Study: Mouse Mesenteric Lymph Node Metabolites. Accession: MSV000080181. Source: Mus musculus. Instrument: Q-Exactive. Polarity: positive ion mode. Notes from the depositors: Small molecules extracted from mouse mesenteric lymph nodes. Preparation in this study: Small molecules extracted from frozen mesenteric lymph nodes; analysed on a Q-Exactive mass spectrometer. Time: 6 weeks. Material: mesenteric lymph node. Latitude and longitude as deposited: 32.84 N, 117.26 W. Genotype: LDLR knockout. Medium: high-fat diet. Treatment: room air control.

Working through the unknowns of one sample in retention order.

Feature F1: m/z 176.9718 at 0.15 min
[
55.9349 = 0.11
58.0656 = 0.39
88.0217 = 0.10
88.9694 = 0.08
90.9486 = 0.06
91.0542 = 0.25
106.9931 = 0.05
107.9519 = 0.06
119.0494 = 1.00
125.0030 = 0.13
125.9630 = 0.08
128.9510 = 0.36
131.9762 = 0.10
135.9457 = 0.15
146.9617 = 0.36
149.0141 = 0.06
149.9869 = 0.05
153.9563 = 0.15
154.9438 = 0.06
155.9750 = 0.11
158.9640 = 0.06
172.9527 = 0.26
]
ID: Likely inorganic or metal-containing ion. (p = 0.80)

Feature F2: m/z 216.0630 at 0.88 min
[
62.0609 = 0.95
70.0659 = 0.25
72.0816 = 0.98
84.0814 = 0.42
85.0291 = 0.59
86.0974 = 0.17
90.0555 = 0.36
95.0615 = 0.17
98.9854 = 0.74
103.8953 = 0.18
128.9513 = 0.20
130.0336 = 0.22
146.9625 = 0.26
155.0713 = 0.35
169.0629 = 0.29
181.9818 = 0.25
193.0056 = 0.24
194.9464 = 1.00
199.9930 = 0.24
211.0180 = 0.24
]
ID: Ion formula probably C5H15NO6P+. A better scan would help confirm this. (p = 0.84).
Fragment ions: 62.0609: C2H8NO+ (C3H7O5P lost); 70.0659: C4H8N+ (CH7O6P lost); 72.0816: C4H10N+ (CH5O6P lost); 84.0814: C5H10N+ (H5O6P lost); 85.0291: C4H5O2+ (CH10NO4P lost); 86.0974: C5H12N+ (H3O6P lost); 90.0555: C3H8NO2+ (C2H7O4P lost); 98.9854: H4O4P+ (C5H11NO2 lost)

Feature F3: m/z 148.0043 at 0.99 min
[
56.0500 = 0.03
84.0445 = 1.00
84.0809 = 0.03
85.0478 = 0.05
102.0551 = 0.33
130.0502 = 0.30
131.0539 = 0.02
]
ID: The ion is C2H7NNaO3S+. Another ion of the same compound would help confirm this. Much of the strong signal is not assigned to this ion.

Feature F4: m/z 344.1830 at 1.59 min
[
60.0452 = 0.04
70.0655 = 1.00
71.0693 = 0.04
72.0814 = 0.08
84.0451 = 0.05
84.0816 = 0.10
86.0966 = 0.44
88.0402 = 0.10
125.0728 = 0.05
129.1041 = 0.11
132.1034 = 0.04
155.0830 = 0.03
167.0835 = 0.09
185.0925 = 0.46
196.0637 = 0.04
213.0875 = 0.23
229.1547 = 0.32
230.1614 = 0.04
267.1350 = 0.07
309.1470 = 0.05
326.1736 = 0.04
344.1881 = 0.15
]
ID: [M+H]+ of C15H25N3O6; a weak lead is Asp-Pro-Ile, CCC(C)C(NC(=O)C1CCCN1C(=O)C(N)CC(=O)O)C(=O)O or something close to it. (p = 0.52).
Structure candidates for C15H25N3O6 [M+H]+, most likely first: Asp-Pro-Ile, CCC(C)C(NC(=O)C1CCCN1C(=O)C(N)CC(=O)O)C(=O)O 24%; Asp-Pro-Leu, CC(C)CC(NC(=O)C1CCCN1C(=O)C(N)CC(=O)O)C(=O)O 16%; something else 60%
Fragment ions: 60.0452: C2H6NO+; 70.0655: C4H8N+; 72.0814: C4H10N+; 84.0451: C4H6NO+; 84.0816: C5H10N+; 86.0966: C5H12N+; 88.0402: C3H6NO2+; 185.0925: C8H13N2O3+ (C7H13NO3 lost); 213.0875: C9H13N2O4+ (C6H13NO2 lost); 229.1547: C11H21N2O3+ (C4H5NO3 lost); 267.1350: C13H19N2O4+ (C2H7NO2 lost); 309.1470: C15H21N2O5+ (H2O + NH3 lost); 326.1736: C15H24N3O5+ (H2O lost)

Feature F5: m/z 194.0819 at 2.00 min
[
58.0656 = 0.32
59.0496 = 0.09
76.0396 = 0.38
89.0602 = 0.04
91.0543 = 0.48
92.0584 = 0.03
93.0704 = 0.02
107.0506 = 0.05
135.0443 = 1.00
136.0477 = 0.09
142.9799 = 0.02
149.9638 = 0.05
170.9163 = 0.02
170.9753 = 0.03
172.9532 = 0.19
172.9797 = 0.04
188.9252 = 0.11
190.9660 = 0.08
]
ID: [M+H]+ of C10H11NO3, probably Phenylacetylglycine, O=C(O)CNC(=O)Cc1ccccc1. (p = 0.84).
Structure candidates for C10H11NO3 [M+H]+, most likely first: Phenylacetylglycine, O=C(O)CNC(=O)Cc1ccccc1 84%; something else 16%
Fragment ions: 58.0656: C3H8N+ (C7H4O3 lost); 59.0496: C3H7O+ (C7H5NO2 lost); 76.0396: C2H6NO2+ (C8H6O lost); 89.0602: C4H9O2+ (C6H3NO lost); 91.0543: C7H7+ benzyl/tropylium; 135.0443: C8H7O2+ (C2H5NO lost)

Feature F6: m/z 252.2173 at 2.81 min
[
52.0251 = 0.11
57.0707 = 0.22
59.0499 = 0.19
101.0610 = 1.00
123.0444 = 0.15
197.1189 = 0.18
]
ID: No annotation.

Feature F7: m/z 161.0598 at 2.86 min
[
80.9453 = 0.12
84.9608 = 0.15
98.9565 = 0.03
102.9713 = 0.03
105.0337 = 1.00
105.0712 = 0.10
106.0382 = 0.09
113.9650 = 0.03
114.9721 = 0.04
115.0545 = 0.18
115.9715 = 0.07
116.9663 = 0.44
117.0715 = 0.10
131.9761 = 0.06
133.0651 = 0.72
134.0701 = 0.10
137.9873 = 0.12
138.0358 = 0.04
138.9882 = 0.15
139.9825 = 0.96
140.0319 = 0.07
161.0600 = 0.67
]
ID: [M+H-H2O]+ of C10H10O3; best candidate, uncertain: 3-Benzoylpropionic acid, O=C(O)CCC(=O)c1ccccc1.

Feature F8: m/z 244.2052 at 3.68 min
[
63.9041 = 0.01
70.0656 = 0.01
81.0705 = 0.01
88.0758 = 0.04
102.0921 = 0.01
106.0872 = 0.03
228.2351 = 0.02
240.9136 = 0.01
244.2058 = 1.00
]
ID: Low-mass fragments fit 81.0705 C6H9+, 70.0656 C4H8N+. Commonly read as 70.0656 (proline immonium), though other structures fit.

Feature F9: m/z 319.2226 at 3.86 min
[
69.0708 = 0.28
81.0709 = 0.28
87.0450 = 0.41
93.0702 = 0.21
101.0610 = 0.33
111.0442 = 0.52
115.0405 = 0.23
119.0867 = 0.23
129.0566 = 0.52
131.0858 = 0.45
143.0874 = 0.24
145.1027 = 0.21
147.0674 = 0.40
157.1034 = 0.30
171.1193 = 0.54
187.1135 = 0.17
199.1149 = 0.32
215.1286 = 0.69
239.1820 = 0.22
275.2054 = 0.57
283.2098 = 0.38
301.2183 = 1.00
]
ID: Low-mass fragments fit 131.0858 C10H11+, 119.0867 C9H11+, 101.0610 C5H9O2+, 93.0702 C7H9+, 87.0450 C4H7O2+, 81.0709 C6H9+, 69.0708 C5H9+.

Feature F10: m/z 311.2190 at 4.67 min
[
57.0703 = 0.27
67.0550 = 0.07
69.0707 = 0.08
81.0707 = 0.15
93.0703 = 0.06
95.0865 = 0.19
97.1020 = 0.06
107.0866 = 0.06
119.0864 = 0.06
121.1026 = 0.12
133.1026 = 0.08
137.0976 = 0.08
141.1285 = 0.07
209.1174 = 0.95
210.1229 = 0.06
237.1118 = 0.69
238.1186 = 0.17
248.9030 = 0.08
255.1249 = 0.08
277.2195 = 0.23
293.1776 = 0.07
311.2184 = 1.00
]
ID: Low-mass fragments fit 141.1285 C9H17O+, 107.0866 C8H11+, 97.1020 C7H13+, 95.0865 C7H11+, 93.0703 C7H9+, 81.0707 C6H9+, 69.0707 C5H9+, 67.0550 C5H7+, 57.0703 C4H9+.

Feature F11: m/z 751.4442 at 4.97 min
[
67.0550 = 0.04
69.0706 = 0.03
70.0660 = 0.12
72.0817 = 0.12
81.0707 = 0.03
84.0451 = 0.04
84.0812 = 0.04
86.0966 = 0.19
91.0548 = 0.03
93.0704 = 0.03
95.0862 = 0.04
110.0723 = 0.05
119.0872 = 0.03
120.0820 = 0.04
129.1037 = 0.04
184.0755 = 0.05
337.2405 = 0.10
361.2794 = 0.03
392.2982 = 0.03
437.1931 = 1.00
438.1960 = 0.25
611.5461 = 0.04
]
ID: Low-mass fragments fit 86.0966 C5H12N+, 72.0817 C4H10N+, 70.0660 C4H8N+.

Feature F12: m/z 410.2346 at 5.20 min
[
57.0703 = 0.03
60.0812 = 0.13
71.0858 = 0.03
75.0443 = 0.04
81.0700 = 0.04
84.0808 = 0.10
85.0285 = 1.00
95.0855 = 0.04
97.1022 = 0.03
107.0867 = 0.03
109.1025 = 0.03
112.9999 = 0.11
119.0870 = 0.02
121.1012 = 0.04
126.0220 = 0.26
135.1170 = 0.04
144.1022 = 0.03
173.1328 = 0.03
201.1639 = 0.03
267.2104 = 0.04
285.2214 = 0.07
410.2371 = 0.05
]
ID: Low-mass fragments fit 85.0285 C4H5O2+, 84.0808 C5H10N+, 60.0812 C3H10N+. Commonly read as 85.0285 (the acylcarnitine marker), though other structures fit. Tentative formulas, best first: C22H36NO4S+ (score 0.47, explains 94%). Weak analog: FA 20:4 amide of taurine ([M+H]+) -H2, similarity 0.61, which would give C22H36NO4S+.

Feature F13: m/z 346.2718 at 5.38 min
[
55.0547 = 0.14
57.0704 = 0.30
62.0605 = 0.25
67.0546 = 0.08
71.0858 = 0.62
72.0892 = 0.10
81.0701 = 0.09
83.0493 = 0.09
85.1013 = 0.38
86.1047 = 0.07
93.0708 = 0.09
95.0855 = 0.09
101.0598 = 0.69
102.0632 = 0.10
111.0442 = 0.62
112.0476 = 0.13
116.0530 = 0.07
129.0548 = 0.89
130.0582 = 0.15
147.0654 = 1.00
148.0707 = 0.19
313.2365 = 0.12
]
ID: Ion formula probably C22H36NO2+. A better scan would help confirm this. (p = 0.55).
Fragment ions: 55.0547: C4H7+; 57.0704: C4H9+; 62.0605: C2H8NO+; 67.0546: C5H7+; 71.0858: C5H11+; 81.0701: C6H9+; 83.0493: C5H7O+; 85.1013: C6H13+; 93.0708: C7H9+; 95.0855: C7H11+; 101.0598: C5H9O2+; 111.0442: C6H7O2+

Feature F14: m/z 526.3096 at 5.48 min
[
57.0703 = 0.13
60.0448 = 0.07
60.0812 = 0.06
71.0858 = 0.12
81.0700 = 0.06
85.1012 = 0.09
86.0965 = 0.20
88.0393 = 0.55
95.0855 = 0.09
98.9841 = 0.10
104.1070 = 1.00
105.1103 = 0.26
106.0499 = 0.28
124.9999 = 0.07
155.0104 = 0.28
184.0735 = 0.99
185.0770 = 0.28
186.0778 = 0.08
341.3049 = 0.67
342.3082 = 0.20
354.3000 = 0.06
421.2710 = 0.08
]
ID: A weak lead: LPS 18:0, C24H48NO9P, [M+H]+. A better scan would help confirm this. (p = 0.60).
Fragment ions: 57.0703: C4H9+; 60.0448: C2H6NO+; 60.0812: C3H10N+; 71.0858: C5H11+; 81.0700: C6H9+; 85.1012: C6H13+; 86.0965: C5H12N+; 88.0393: C3H6NO2+; 95.0855: C7H11+; 98.9841: H4O4P+; 104.1070: C5H14NO+; 106.0499: C3H8NO3+; 124.9999: C2H6O4P+; 155.0104: C3H8O5P+; 184.0735: C5H15NO4P+; 341.3049: C21H41O3+ (C3H8NO6P lost); 354.3000: C21H40NO3+ (C3H9O6P lost); 421.2710: C21H42O6P+ (C3H7NO3 lost)

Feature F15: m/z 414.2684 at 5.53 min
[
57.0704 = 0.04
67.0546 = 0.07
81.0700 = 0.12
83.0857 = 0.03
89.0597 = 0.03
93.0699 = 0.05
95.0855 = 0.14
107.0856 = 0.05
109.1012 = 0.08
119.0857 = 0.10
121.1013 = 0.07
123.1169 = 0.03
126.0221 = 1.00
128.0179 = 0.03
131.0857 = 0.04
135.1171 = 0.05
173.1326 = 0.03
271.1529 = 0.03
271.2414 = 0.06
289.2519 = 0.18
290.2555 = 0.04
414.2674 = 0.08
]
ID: A weak lead: FA 20:3 amide of taurine, C22H39NO4S, [M+H]+. (p = 0.64).
Fragment ions: 67.0546: C5H7+; 81.0700: C6H9+; 93.0699: C7H9+; 95.0855: C7H11+; 107.0856: C8H11+; 109.1012: C8H13+; 119.0857: C9H11+; 121.1013: C9H13+; 126.0221: C2H8NO3S+; 135.1171: C10H15+; 271.2414: C20H31+ (C2H9NO4S lost); 289.2519: C20H33O+ (C2H7NO3S lost); 414.2674: C22H40NO4S+ precursor

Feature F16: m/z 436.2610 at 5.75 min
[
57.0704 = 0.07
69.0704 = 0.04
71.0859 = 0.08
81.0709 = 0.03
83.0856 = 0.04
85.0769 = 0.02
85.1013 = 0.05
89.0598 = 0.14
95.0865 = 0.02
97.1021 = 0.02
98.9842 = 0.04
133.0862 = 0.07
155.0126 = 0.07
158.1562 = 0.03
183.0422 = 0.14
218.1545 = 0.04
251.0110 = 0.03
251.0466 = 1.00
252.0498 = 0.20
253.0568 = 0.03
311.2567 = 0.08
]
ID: Ion formula probably C24H39NO4P+. (p = 0.66).
Structure candidates for C24H35O4P [M+NH4]+, most likely first: dodecyl diphenyl phosphate, CCCCCCCCCCCCOP(=O)(Oc1ccccc1)Oc1ccccc1 43%; 10-methylundecyl diphenyl phosphate, CC(C)CCCCCCCCCOP(=O)(Oc1ccccc1)Oc1ccccc1 4%; something else 53%
Fragment ions: 57.0704: C4H9+; 71.0859: C5H11+; 85.1013: C6H13+; 218.1545: C14H20NO+; 251.0466: C12H12O4P+ (C12H27N lost)

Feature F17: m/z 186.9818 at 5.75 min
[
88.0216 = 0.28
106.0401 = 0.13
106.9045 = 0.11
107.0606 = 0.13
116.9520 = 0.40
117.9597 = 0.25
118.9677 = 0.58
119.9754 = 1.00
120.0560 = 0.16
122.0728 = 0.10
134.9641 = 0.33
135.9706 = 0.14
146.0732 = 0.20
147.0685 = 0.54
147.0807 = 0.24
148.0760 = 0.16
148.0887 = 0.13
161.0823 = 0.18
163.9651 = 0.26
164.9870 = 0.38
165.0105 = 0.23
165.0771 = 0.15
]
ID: Likely inorganic or metal-containing ion. A better scan would help confirm this. (p = 0.74)

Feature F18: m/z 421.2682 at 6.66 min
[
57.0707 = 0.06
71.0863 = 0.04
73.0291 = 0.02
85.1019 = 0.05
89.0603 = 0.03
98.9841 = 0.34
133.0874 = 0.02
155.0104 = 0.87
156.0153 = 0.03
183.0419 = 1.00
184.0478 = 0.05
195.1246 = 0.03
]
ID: Ion formula probably C21H42O6P+. (p = 0.58).
Fragment ions: 57.0707: C4H9+; 71.0863: C5H11+; 85.1019: C6H13+; 98.9841: H4O4P+; 155.0104: C3H8O5P+; 183.0419: C5H12O5P+

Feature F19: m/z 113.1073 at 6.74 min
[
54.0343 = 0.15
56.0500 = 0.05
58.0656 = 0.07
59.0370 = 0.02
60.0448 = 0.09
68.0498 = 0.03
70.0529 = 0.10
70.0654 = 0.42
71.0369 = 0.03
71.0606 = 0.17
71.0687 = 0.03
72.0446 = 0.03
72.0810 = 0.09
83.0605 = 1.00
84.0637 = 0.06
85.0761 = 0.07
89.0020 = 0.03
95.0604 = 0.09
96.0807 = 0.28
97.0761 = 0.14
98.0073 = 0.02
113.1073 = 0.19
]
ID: Ion C6H13N2+, likely [M+H]+ of C6H12N2; structure open. (p = 0.89).
Fragment ions: 54.0343: C3H4N+ (C3H9N lost); 56.0500: C3H6N+ (C3H7N lost); 58.0656: C3H8N+ (C3H5N lost); 70.0654: C4H8N+ (C2H5N lost); 71.0606: C3H7N2+ (C3H6 lost); 72.0810: C4H10N+ (C2H3N lost); 83.0605: C4H7N2+ (C2H6 lost); 85.0761: C4H9N2+ (C2H4 lost); 96.0807: C6H10N+ (NH3 lost); 97.0761: C5H9N2+ (CH4 lost); 113.1073: C6H13N2+ precursor

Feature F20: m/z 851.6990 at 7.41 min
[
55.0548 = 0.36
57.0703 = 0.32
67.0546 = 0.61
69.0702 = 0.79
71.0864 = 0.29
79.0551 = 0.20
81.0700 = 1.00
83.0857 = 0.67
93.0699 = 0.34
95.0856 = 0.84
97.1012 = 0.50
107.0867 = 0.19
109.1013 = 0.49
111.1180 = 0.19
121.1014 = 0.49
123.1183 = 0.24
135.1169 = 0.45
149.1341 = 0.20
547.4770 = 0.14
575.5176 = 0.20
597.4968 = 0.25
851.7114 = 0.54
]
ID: Low-mass fragments fit 135.1169 C10H15+, 121.1014 C9H13+, 111.1180 C8H15+, 109.1013 C8H13+, 107.0867 C8H11+, 97.1012 C7H13+, 95.0856 C7H11+, 93.0699 C7H9+, 83.0857 C6H11+, 81.0700 C6H9+, 79.0551 C6H7+, 71.0864 C5H11+, 69.0702 C5H9+, 67.0546 C5H7+, 57.0703 C4H9+, 55.0548 C4H7+.

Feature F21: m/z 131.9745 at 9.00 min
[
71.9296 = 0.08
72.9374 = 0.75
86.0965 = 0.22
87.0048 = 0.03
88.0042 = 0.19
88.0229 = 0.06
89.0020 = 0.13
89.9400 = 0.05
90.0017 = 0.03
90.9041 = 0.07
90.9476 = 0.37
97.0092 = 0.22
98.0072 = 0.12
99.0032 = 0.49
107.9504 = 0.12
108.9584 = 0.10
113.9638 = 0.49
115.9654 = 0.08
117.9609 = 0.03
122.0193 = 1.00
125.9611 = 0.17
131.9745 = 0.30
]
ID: Likely inorganic or metal-containing ion. (p = 0.80)
